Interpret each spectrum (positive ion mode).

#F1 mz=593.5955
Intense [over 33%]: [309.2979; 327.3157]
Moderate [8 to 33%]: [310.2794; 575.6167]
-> Composition C38H77N2O2+; not identified further. This scan alone may not settle the call. Some main peaks are unassigned, so the spectrum may be mixed. tR 1464 s.

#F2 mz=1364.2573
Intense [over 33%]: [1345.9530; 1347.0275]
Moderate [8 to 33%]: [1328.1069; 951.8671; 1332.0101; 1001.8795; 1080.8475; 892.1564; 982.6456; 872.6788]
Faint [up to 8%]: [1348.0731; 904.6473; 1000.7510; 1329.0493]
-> Composition C84H167N2O10+; not identified further. This ion alone may not settle the call. Some main peaks are unassigned, so the spectrum may be mixed. tR 1464 s.

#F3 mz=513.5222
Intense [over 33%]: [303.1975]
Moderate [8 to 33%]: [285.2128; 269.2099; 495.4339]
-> Composition C33H69O3+; not identified further. This scan alone may not settle the call. Some main peaks are unassigned, so the spectrum may be mixed. tR 1468 s.

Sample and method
Source given for the study: soil microbial community
Acquired on: LTQ Orbitrap Velos Pro
This injection: time: 0 min after wet-up; method: LC-MS/MS positive mode, reversed-phase lipidomics; material: arid grassland soil; treatment: dry soil, no rewetting
Data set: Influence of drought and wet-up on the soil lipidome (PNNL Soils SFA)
Tags: soil lipidomics, drought, wet-up
